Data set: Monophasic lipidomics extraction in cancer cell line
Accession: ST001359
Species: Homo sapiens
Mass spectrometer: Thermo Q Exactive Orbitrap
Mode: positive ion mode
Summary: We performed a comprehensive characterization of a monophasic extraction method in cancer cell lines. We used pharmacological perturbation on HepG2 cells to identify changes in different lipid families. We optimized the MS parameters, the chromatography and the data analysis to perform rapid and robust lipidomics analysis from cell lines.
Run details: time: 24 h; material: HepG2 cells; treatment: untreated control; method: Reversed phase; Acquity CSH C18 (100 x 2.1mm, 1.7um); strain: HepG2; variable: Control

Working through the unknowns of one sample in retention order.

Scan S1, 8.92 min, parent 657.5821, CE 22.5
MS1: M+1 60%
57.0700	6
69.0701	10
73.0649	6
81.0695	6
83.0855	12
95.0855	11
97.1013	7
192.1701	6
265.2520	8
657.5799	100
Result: C43H77O4+; most likely C43H80O6 as [M+H-2H2O]+. No structure assigned.
Annotated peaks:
- 57.0700 C4H9+
- 69.0701 C5H9+
- 73.0649 C4H9O+
- 81.0695 C6H9+
- 83.0855 C6H11+
- 95.0855 C7H11+
- 97.1013 C7H13+
- 265.2520 C18H33O+
- 657.5799 C43H77O4+ precursor

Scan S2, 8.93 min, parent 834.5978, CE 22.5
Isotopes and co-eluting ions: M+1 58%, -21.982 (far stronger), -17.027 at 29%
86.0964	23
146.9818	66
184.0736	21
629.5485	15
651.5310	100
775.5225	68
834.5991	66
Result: C46H86NNaO8P+; most likely C46H86NO8P as [M+Na]+. No structure assigned. Class: Glycerophospholipids.
Annotated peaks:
- 86.0964 C5H12N+
- 146.9818 C2H5NaO4P+
- 775.5225 C43H77NaO8P+ (C3H9N lost)
- 834.5991 C46H86NNaO8P+ precursor

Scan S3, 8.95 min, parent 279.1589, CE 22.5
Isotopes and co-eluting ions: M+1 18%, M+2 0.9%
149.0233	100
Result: C16H23O4+; most likely C16H22O4 as [M+H]+. No structure assigned.
Possible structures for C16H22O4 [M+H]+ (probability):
- Dibutyl phthalate, CCCCOC(=O)c1ccccc1C(=O)OCCCC: 0.44
- Diisobutyl phthalate, CC(C)COC(=O)c1ccccc1C(=O)OCC(C)C: 0.10
- Butyl isobutyl phthalate, CCCCOC(=O)c1ccccc1C(=O)OCC(C)C: 0.06
- Octyl hydrogen phthalate, CCCCCCCCOC(=O)c1ccccc1C(=O)O: 0.06
- not listed: 0.34
Annotated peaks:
- 149.0233 C8H5O3+

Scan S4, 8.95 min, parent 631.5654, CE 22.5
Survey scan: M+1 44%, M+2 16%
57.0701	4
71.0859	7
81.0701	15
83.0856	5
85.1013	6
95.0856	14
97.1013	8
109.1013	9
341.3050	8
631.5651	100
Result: Composition C41H75O4+; not identified further. This scan alone may not settle the call.
Annotated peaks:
- 57.0701 C4H9+
- 71.0859 C5H11+
- 81.0701 C6H9+
- 83.0856 C6H11+
- 85.1013 C6H13+
- 95.0856 C7H11+
- 97.1013 C7H13+
- 109.1013 C8H13+
- 341.3050 C21H41O3+
- 631.5651 C41H75O4+ precursor

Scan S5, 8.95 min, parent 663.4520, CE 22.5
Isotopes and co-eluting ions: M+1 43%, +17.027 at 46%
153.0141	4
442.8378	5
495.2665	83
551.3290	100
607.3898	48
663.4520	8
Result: Likely Tris(2,4-di-tert-butylphenyl)phosphate, CC(C)(C)c1ccc(OP(=O)(Oc2ccc(C(C)(C)C)cc2C(C)(C)C)Oc2ccc(C(C)(C)C)cc2C(C)(C)C)c(C(C)(C)C)c1 (C42H63O4P, [M+H]+).
Possible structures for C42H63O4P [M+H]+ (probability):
- Tris(2,4-di-tert-butylphenyl)phosphate, CC(C)(C)c1ccc(OP(=O)(Oc2ccc(C(C)(C)C)cc2C(C)(C)C)Oc2ccc(C(C)(C)C)cc2C(C)(C)C)c(C(C)(C)C)c1: 0.79
- tris(3,5-ditert-butylphenyl) phosphate, CC(C)(C)c1cc(OP(=O)(Oc2cc(C(C)(C)C)cc(C(C)(C)C)c2)Oc2cc(C(C)(C)C)cc(C(C)(C)C)c2)cc(C(C)(C)C)c1: 0.04
- not listed: 0.17
Annotated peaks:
- 495.2665 C30H40O4P+
- 551.3290 C34H48O4P+
- 607.3898 C38H56O4P+ (C4H8 lost)
- 663.4520 C42H64O4P+ precursor

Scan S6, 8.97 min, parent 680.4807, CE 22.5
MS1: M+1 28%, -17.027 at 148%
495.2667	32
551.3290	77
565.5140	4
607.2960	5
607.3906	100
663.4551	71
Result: Likely Tris(2,4-di-tert-butylphenyl)phosphate, CC(C)(C)c1ccc(OP(=O)(Oc2ccc(C(C)(C)C)cc2C(C)(C)C)Oc2ccc(C(C)(C)C)cc2C(C)(C)C)c(C(C)(C)C)c1 (C42H63O4P, [M+NH4]+).
Possible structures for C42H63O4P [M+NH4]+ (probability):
- Tris(2,4-di-tert-butylphenyl)phosphate, CC(C)(C)c1ccc(OP(=O)(Oc2ccc(C(C)(C)C)cc2C(C)(C)C)Oc2ccc(C(C)(C)C)cc2C(C)(C)C)c(C(C)(C)C)c1: 0.72
- tris(3,5-ditert-butylphenyl) phosphate, CC(C)(C)c1cc(OP(=O)(Oc2cc(C(C)(C)C)cc(C(C)(C)C)c2)Oc2cc(C(C)(C)C)cc(C(C)(C)C)c2)cc(C(C)(C)C)c1: 0.04
- not listed: 0.24
Annotated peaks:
- 495.2667 C30H40O4P+
- 551.3290 C34H48O4P+
- 607.3906 C38H56O4P+ (C4H11N lost)
- 663.4551 C42H64O4P+ (NH3 lost)

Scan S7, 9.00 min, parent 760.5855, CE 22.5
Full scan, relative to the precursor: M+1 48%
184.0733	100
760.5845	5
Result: C42H83NO8P+; most likely C42H82NO8P as [M+H]+. No structure assigned.
Annotated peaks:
- 184.0733 C5H15NO4P+
- 760.5845 C42H83NO8P+ precursor

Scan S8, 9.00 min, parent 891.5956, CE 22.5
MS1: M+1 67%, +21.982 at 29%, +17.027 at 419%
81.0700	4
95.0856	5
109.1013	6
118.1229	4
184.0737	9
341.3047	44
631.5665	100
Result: A weak lead: PI 38:2, C47H87O13P, [M+H]+.
Annotated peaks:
- 81.0700 C6H9+
- 95.0856 C7H11+
- 109.1013 C8H13+
- 341.3047 C21H41O3+
- 631.5665 C41H75O4+

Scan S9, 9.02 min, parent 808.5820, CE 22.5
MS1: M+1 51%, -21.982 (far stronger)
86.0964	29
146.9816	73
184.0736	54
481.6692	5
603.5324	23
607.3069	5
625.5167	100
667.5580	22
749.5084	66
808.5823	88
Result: Best ion formula, uncertain: C44H84NNaO8P+.
Annotated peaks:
- 86.0964 C5H12N+
- 146.9816 C2H5NaO4P+
- 749.5084 C41H75NaO8P+ (C3H9N lost)
- 808.5823 C44H84NNaO8P+ precursor

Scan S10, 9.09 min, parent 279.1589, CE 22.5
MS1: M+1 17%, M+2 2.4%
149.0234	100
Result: C16H23O4+; most likely C16H22O4 as [M+H]+. No structure assigned.
Possible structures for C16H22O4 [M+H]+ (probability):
- Dibutyl phthalate, CCCCOC(=O)c1ccccc1C(=O)OCCCC: 0.44
- Diisobutyl phthalate, CC(C)COC(=O)c1ccccc1C(=O)OCC(C)C: 0.08
- Butyl isobutyl phthalate, CCCCOC(=O)c1ccccc1C(=O)OCC(C)C: 0.07
- Octyl hydrogen phthalate, CCCCCCCCOC(=O)c1ccccc1C(=O)O: 0.05
- not listed: 0.36
Annotated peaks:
- 149.0234 C8H5O3+

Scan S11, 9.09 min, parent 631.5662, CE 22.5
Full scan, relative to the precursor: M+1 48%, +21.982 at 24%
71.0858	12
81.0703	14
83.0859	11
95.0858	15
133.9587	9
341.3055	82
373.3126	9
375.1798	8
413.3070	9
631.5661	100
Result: C41H75O4+; most likely C41H76O5 as [M+H-H2O]+. No structure assigned. This scan alone may not settle the call.
Annotated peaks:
- 71.0858 C5H11+
- 81.0703 C6H9+
- 83.0859 C6H11+
- 95.0858 C7H11+
- 341.3055 C21H41O3+
- 631.5661 C41H75O4+ precursor

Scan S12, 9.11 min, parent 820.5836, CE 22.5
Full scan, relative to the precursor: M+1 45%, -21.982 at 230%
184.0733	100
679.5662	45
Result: Best ion formula, uncertain: C47H83NO8P+.
Annotated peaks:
- 184.0733 C5H15NO4P+
- 679.5662 C45H75O4+

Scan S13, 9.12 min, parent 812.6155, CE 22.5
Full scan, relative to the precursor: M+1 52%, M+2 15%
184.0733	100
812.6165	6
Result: C46H87NO8P+; most likely C46H86NO8P as [M+H]+. No structure assigned.
Annotated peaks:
- 184.0733 C5H15NO4P+
- 812.6165 C46H87NO8P+ precursor

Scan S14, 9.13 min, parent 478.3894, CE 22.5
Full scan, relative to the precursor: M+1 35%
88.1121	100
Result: Best ion formula, uncertain: C29H52NO4+.
Annotated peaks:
- 88.1121 C5H14N+

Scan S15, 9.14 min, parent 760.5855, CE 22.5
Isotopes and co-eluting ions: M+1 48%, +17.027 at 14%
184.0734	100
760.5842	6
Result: C42H83NO8P+; most likely C42H82NO8P as [M+H]+. No structure assigned. Class: Glycerophospholipids.
Annotated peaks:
- 184.0734 C5H15NO4P+
- 760.5842 C42H83NO8P+ precursor

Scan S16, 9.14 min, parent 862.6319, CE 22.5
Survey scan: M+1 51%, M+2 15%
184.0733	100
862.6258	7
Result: C50H89NO8P+; most likely C50H88NO8P as [M+H]+. No structure assigned. This scan alone may not settle the call.
Annotated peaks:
- 184.0733 C5H15NO4P+
- 862.6258 C50H89NO8P+ precursor

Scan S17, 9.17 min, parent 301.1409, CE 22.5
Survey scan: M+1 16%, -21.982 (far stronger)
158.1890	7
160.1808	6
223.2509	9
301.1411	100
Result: Composition C16H22NaO4+; not identified further. This ion alone may not settle the call.

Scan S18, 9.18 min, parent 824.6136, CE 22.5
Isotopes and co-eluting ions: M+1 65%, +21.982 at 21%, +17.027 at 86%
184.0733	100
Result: Best ion formula, uncertain: C47H87NO8P+.
Annotated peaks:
- 184.0733 C5H15NO4P+

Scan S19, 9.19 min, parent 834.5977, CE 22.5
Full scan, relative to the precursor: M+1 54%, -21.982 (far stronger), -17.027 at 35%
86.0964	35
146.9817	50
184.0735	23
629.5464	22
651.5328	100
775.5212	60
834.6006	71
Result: Best ion formula, uncertain: C46H86NNaO8P+.
Annotated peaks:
- 86.0964 C5H12N+
- 146.9817 C2H5NaO4P+
- 775.5212 C43H77NaO8P+ (C3H9N lost)
- 834.6006 C46H86NNaO8P+ precursor

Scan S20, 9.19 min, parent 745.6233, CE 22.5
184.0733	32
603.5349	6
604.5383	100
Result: Best ion formula, uncertain: C42H86N2O6P+. The spectrum may be mixed.

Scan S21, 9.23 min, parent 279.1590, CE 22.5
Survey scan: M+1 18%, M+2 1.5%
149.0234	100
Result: C16H23O4+; most likely C16H22O4 as [M+H]+. No structure assigned.
Possible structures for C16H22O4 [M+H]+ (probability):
- Dibutyl phthalate, CCCCOC(=O)c1ccccc1C(=O)OCCCC: 0.44
- Diisobutyl phthalate, CC(C)COC(=O)c1ccccc1C(=O)OCC(C)C: 0.09
- Butyl isobutyl phthalate, CCCCOC(=O)c1ccccc1C(=O)OCC(C)C: 0.07
- Octyl hydrogen phthalate, CCCCCCCCOC(=O)c1ccccc1C(=O)O: 0.06
- not listed: 0.34
Annotated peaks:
- 149.0234 C8H5O3+

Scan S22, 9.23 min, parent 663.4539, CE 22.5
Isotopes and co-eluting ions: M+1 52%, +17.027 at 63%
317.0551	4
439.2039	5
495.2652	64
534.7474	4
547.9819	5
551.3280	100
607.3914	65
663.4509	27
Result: Likely Tris(2,4-di-tert-butylphenyl)phosphate, CC(C)(C)c1ccc(OP(=O)(Oc2ccc(C(C)(C)C)cc2C(C)(C)C)Oc2ccc(C(C)(C)C)cc2C(C)(C)C)c(C(C)(C)C)c1 (C42H63O4P, [M+H]+).
Possible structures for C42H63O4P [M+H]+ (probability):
- Tris(2,4-di-tert-butylphenyl)phosphate, CC(C)(C)c1ccc(OP(=O)(Oc2ccc(C(C)(C)C)cc2C(C)(C)C)Oc2ccc(C(C)(C)C)cc2C(C)(C)C)c(C(C)(C)C)c1: 0.79
- tris(3,5-ditert-butylphenyl) phosphate, CC(C)(C)c1cc(OP(=O)(Oc2cc(C(C)(C)C)cc(C(C)(C)C)c2)Oc2cc(C(C)(C)C)cc(C(C)(C)C)c2)cc(C(C)(C)C)c1: 0.04
- not listed: 0.17
Annotated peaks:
- 439.2039 C26H32O4P+
- 495.2652 C30H40O4P+
- 551.3280 C34H48O4P+
- 607.3914 C38H56O4P+ (C4H8 lost)
- 663.4509 C42H64O4P+ precursor

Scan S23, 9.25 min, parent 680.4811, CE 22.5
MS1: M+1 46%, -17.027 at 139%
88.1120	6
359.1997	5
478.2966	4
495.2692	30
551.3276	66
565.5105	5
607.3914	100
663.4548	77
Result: Likely Tris(2,4-di-tert-butylphenyl)phosphate, CC(C)(C)c1ccc(OP(=O)(Oc2ccc(C(C)(C)C)cc2C(C)(C)C)Oc2ccc(C(C)(C)C)cc2C(C)(C)C)c(C(C)(C)C)c1 (C42H63O4P, [M+NH4]+). Class: Organic phosphoric acids and derivatives.
Possible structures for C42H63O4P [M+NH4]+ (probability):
- Tris(2,4-di-tert-butylphenyl)phosphate, CC(C)(C)c1ccc(OP(=O)(Oc2ccc(C(C)(C)C)cc2C(C)(C)C)Oc2ccc(C(C)(C)C)cc2C(C)(C)C)c(C(C)(C)C)c1: 0.72
- tris(3,5-ditert-butylphenyl) phosphate, CC(C)(C)c1cc(OP(=O)(Oc2cc(C(C)(C)C)cc(C(C)(C)C)c2)Oc2cc(C(C)(C)C)cc(C(C)(C)C)c2)cc(C(C)(C)C)c1: 0.04
- not listed: 0.24
Annotated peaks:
- 551.3276 C34H48O4P+
- 607.3914 C38H56O4P+ (C4H11N lost)
- 663.4548 C42H64O4P+ (NH3 lost)

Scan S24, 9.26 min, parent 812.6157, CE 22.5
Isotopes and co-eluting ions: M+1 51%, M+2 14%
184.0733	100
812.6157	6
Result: C46H87NO8P+; most likely C46H86NO8P as [M+H]+. No structure assigned.
Annotated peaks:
- 184.0733 C5H15NO4P+
- 812.6157 C46H87NO8P+ precursor

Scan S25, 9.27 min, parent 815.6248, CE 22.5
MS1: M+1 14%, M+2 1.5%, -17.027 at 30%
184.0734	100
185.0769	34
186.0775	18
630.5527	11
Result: Best ion formula, uncertain: C43H89N2NaO8P+. This ion alone may not settle the call.

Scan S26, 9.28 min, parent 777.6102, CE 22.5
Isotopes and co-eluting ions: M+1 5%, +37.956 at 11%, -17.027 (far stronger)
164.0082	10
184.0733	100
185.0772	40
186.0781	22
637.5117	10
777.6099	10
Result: A weak lead: PC 34:1, C42H82NO8P, [M+NH4]+. This ion alone may not settle the call.
Annotated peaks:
- 184.0733 C5H15NO4P+
- 777.6099 C42H86N2O8P+ precursor

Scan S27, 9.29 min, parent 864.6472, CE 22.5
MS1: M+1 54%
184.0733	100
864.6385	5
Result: C50H91NO8P+; most likely C50H90NO8P as [M+H]+. No structure assigned.
Annotated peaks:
- 184.0733 C5H15NO4P+
- 864.6385 C50H91NO8P+ precursor

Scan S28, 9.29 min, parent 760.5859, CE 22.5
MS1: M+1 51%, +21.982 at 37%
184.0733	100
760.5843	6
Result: C42H83NO8P+; most likely C42H82NO8P as [M+H]+. No structure assigned.
Annotated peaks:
- 184.0733 C5H15NO4P+
- 760.5843 C42H83NO8P+ precursor

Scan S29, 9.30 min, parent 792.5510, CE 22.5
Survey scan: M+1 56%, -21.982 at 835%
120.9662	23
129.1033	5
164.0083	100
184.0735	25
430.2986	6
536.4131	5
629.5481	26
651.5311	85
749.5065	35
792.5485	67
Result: Best ion formula, uncertain: C43H80NNaO8P+.
Annotated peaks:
- 164.0083 C2H8NNaO4P+
- 651.5311 C41H72NaO4+
- 749.5065 C41H75NaO8P+ (C2H5N lost)
- 792.5485 C43H80NNaO8P+ precursor

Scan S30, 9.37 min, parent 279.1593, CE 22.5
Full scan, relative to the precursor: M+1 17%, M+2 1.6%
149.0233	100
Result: C16H23O4+; most likely C16H22O4 as [M+H]+. No structure assigned.
Possible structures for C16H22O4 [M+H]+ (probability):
- Dibutyl phthalate, CCCCOC(=O)c1ccccc1C(=O)OCCCC: 0.44
- Diisobutyl phthalate, CC(C)COC(=O)c1ccccc1C(=O)OCC(C)C: 0.06
- Butyl isobutyl phthalate, CCCCOC(=O)c1ccccc1C(=O)OCC(C)C: 0.06
- Octyl hydrogen phthalate, CCCCCCCCOC(=O)c1ccccc1C(=O)O: 0.04
- not listed: 0.40
Annotated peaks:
- 149.0233 C8H5O3+
